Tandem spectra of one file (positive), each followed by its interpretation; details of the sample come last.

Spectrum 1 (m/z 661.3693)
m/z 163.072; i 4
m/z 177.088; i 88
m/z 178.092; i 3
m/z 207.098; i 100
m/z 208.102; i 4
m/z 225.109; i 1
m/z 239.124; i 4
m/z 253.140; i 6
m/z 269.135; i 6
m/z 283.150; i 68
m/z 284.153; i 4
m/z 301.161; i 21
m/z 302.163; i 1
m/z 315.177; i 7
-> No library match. Tentative formulas, best first: C38H54NaO8+ (91% of fragment height). If right, neutral C38H54O8, [M+Na]+. Under C38H54NaO8+: fragments: 315.177 C14H28NaO6+, 301.161 C13H26NaO6+, 283.150 C13H24NaO5+, 269.135 C12H22NaO5+, 253.140 C12H22NaO4+, 207.098 C10H16NaO3+, 177.088 C9H14NaO2+, 163.072 C8H12NaO2+. It comes off at 331 s.

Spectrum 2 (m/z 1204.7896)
m/z 86.060; i 6; assignment C4H8NO+
m/z 114.055; i 24; assignment C5H8NO2+
m/z 157.097; i 10; assignment C7H13N2O2+
m/z 175.107; i 5; assignment C7H15N2O3+
m/z 194.117; i 28; assignment C11H16NO2+
m/z 199.143; i 6; assignment C10H19N2O2+
m/z 271.164; i 6; assignment C13H23N2O4+
m/z 340.221; i 6; assignment C17H30N3O4+
m/z 439.289; i 15
m/z 453.305; i 31
m/z 467.284; i 15
m/z 481.300; i 31
m/z 594.383; i 100
m/z 595.386; i 11
-> C60H106N11O14+; most likely C30H51N5O7 as [2M+NH4]+. No structure assigned. Another ion of the same compound would help confirm this. (p = 0.74). It comes off at 331 s.

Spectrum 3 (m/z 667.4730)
m/z 58.065; i 16; assignment C3H8N+
m/z 74.096; i 93; assignment C4H12N+
m/z 86.060; i 14; assignment C4H8NO+
m/z 114.055; i 68; assignment C5H8NO2+
m/z 157.097; i 34; assignment C7H13N2O2+
m/z 194.117; i 79; assignment C11H16NO2+
m/z 199.144; i 16; assignment C10H19N2O2+
m/z 271.165; i 17; assignment C13H23N2O4+
m/z 439.290; i 28; assignment C22H39N4O5+
m/z 453.306; i 55; assignment C23H41N4O5+
m/z 467.285; i 26; assignment C23H39N4O6+
m/z 481.300; i 46; assignment C24H41N4O6+
m/z 594.384; i 100; assignment C30H52N5O7+
m/z 595.388; i 19
-> Ion formula probably C34H63N6O7+. (p = 0.51). It comes off at 332 s.

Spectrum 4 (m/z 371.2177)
m/z 81.070; i 1
m/z 95.085; i 2
m/z 109.101; i 1
m/z 129.054; i 2; assignment C6H9O3+
m/z 138.055; i 6
m/z 157.101; i 1
m/z 163.036; i 40; assignment C7H8NaO3+
m/z 164.040; i 2
m/z 182.081; i 2
m/z 217.119; i 2; assignment C12H18NaO2+
m/z 231.171; i 25; assignment C14H24NaO+
m/z 232.174; i 2
m/z 344.221; i 1
m/z 371.218; i 100; assignment C21H32NaO4+ precursor
-> C21H32NaO4+; most likely C21H32O4 as [M+Na]+. No structure assigned. (p = 0.87). It comes off at 333 s.
Ranked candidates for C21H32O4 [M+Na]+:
6% ACTG toxin B, CC(C)=CCC=C(C)C1CCC(C)(O)C1CC1=C(O)CCC(O)C1=O
6% CC(C)=CCCC(C)C1(O)CCC2(C)OC3=C(CC21)C(=O)C(O)CC3
4% Tricycloalternarene I, CC(C)=CCCC(C)(O)C1CCC2(C)OC3=C(CC12)C(=O)C(O)CC3
84% not listed

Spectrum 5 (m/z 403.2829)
m/z 81.070; i 71; assignment C6H9+
m/z 93.070; i 58; assignment C7H9+
m/z 95.085; i 100; assignment C7H11+
m/z 107.085; i 74; assignment C8H11+
m/z 109.101; i 53; assignment C8H13+
m/z 119.085; i 45; assignment C9H11+
m/z 121.101; i 77; assignment C9H13+
m/z 133.101; i 38; assignment C10H13+
m/z 135.116; i 56; assignment C10H15+
m/z 147.116; i 43; assignment C11H15+
m/z 149.132; i 39; assignment C11H17+
m/z 367.262; i 52; assignment C25H35O2+
m/z 385.273; i 52; assignment C25H37O3+
m/z 403.282; i 41; assignment C25H39O4+ precursor
-> [M+H]+ of C25H38O4; best candidate, uncertain: terpestacin, CC1=CCC2(C)C(=O)C(O)=C(C(C)CO)C2CC=C(C)C(O)CCC(C)=CCC1. (p = 0.51). It comes off at 334 s.
Ranked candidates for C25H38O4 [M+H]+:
51% terpestacin, CC1=CCC2(C)C(=O)C(O)=C(C(C)CO)C2CC=C(C)C(O)CCC(C)=CCC1
49% not listed

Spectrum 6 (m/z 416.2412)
m/z 58.065; i 79; assignment C3H8N+
m/z 102.055; i 21; assignment C4H8NO2+
m/z 119.085; i 100; assignment C9H11+
m/z 120.065; i 39; assignment C4H10NO3+
m/z 120.088; i 29
m/z 134.096; i 83; assignment C9H12N+
m/z 135.044; i 25; assignment C8H7O2+
m/z 143.081; i 45
m/z 213.163; i 18; assignment C16H21+
m/z 238.154; i 20
m/z 271.205; i 46; assignment C19H27O+
m/z 304.164; i 25
m/z 312.169; i 25
m/z 416.241; i 22; assignment C24H34NO5+ precursor
-> C24H34NO5+; most likely C24H33NO5 as [M+H]+. No structure assigned. This scan alone may not settle the call. (p = 0.76). It comes off at 334 s.

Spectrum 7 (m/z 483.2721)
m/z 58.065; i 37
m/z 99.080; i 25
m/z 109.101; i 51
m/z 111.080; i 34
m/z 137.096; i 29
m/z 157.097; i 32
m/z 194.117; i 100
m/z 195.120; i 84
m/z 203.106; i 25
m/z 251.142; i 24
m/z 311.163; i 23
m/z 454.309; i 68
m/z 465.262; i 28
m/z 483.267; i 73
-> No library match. Formula: undetermined. Neutral losses: H2O to 465.262. Small ions: 157.097 C7H13N2O2+, 137.096 C9H13O+, 111.080 C7H11O+, 109.101 C8H13+, 99.080 C6H11O+, 58.065 C3H8N+. It comes off at 334 s.

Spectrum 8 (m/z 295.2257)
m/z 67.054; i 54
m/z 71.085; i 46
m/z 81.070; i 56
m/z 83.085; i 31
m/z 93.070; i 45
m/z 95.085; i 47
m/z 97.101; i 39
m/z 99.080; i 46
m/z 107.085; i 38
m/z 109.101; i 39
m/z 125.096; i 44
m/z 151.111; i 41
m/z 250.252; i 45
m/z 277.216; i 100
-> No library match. Formula: undetermined. Neutral losses: H2O to 277.216. Small ions: 151.111 C10H15O+, 125.096 C8H13O+, 109.101 C8H13+, 107.085 C8H11+, 99.080 C6H11O+, 97.101 C7H13+, 95.085 C7H11+, 93.070 C7H9+, 83.085 C6H11+, 81.070 C6H9+, 71.085 C5H11+, 67.054 C5H7+. It comes off at 334 s.

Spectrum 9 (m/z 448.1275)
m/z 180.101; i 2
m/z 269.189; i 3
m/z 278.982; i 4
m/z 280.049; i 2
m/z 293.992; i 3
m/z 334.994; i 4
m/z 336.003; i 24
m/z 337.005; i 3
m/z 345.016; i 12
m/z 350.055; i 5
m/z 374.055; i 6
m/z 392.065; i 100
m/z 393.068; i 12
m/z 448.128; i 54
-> Likely metal adduct ion. (p = 0.50). It comes off at 334 s.

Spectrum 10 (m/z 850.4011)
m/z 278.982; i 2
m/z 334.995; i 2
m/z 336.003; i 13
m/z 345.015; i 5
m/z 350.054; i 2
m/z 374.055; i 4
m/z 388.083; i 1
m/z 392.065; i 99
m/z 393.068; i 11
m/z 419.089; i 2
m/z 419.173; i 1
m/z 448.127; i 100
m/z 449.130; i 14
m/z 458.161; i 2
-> Ion formula probably C46H60NO14+. Another ion of the same compound would help confirm this. It comes off at 334 s.

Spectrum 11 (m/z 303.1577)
m/z 69.070; i 13; assignment C5H9+
m/z 81.070; i 7; assignment C6H9+
m/z 93.070; i 6; assignment C7H9+
m/z 95.085; i 5; assignment C7H11+
m/z 113.059; i 16; assignment C6H9O2+
m/z 133.101; i 5; assignment C10H13+
m/z 135.116; i 5; assignment C10H15+
m/z 163.111; i 9; assignment C11H15O+
m/z 181.049; i 21; assignment C9H9O4+
m/z 221.118; i 5
m/z 230.124; i 5
m/z 248.104; i 26; assignment C14H16O4+•
m/z 285.184; i 6
m/z 303.158; i 100; assignment C18H23O4+ precursor
-> C18H23O4+; most likely C18H22O4 as [M+H]+. No structure assigned. (p = 0.81). It comes off at 335 s.
Ranked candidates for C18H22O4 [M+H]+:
33% prosolanapyrone III, CC=CC=CCCCCC=Cc1cc(OC)c(C=O)c(=O)o1
17% Solanapyrone A, COc1cc(C2C(C)C=CC3CCCCC32)oc(=O)c1C=O
50% not listed

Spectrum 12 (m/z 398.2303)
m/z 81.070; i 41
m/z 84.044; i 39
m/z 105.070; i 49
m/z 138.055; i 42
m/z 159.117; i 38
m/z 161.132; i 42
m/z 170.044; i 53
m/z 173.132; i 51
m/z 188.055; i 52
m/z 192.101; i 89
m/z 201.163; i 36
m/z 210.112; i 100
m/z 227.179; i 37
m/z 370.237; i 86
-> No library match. Tentative formulas, best first: C24H32NO4+ (86% of fragment height). If right, neutral C24H31NO4, [M+H]+. Under C24H32NO4+: fragment formulas: 370.237 C23H32NO3+, 227.179 C17H23+, 210.112 C11H16NO3+, 201.163 C15H21+, 192.101 C11H14NO2+, 173.132 C13H17+, 170.044 C7H8NO4+, 161.132 C12H17+, 159.117 C12H15+, 138.055 C7H8NO2+, 105.070 C8H9+, 84.044 C4H6NO+, 81.070 C6H9+. Neutral losses: CO to 370.237. It comes off at 336 s.

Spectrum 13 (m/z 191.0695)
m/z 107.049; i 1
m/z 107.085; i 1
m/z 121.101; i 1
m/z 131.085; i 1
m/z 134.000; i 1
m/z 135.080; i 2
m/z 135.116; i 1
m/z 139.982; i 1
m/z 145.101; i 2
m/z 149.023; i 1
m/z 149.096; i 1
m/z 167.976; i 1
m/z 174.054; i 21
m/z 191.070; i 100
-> The ion is C11H11O3+. Possibly formed in the source. It comes off at 336 s.

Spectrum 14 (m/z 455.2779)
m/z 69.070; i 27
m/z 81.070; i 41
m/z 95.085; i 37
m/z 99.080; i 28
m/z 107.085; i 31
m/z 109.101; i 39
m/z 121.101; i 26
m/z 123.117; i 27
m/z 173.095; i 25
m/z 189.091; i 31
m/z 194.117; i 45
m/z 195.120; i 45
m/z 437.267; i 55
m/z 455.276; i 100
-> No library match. Formula: undetermined. Neutral losses: H2O to 437.267. Small ions: 123.117 C9H15+, 121.101 C9H13+, 109.101 C8H13+, 107.085 C8H11+, 99.080 C6H11O+, 95.085 C7H11+, 81.070 C6H9+, 69.070 C5H9+. It comes off at 338 s.

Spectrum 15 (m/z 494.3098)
m/z 101.059; i 2
m/z 107.049; i 1
m/z 119.070; i 1
m/z 135.080; i 41; assignment C9H11O+
m/z 136.083; i 2
m/z 173.096; i 13; assignment C12H13O+
m/z 191.106; i 1
m/z 198.112; i 1
m/z 209.117; i 100; assignment C12H17O3+ (piece *C(C)(C)c1ccc(OCC(O)CO)cc1)
m/z 210.120; i 7
m/z 235.132; i 2
m/z 253.143; i 2
m/z 309.205; i 4; assignment C18H29O4+
m/z 341.174; i 2
-> [M+NH4]+ of C27H40O7, probably CCCCOCCOCC(O)COc1ccc(C(C)(C)c2ccc(OCC(O)CO)cc2)cc1. Class: Benzene and substituted derivatives. (p = 0.78). It comes off at 340 s.
Ranked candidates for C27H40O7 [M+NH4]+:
78% CCCCOCCOCC(O)COc1ccc(C(C)(C)c2ccc(OCC(O)CO)cc2)cc1
22% not listed

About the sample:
Source: Alternaria
Acquired on: Q Exactive
Study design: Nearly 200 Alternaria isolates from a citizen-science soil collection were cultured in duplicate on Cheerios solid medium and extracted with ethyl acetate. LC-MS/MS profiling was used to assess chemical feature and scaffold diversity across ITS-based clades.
Run details: material: fungal culture extract; time: 3 weeks; extract: ethyl acetate; method: C18 reverse phase, positive ESI, Q Exactive
Study: Chemical and Genetic Fungal Diversity
Keywords: LCMS, ALTERNARIA
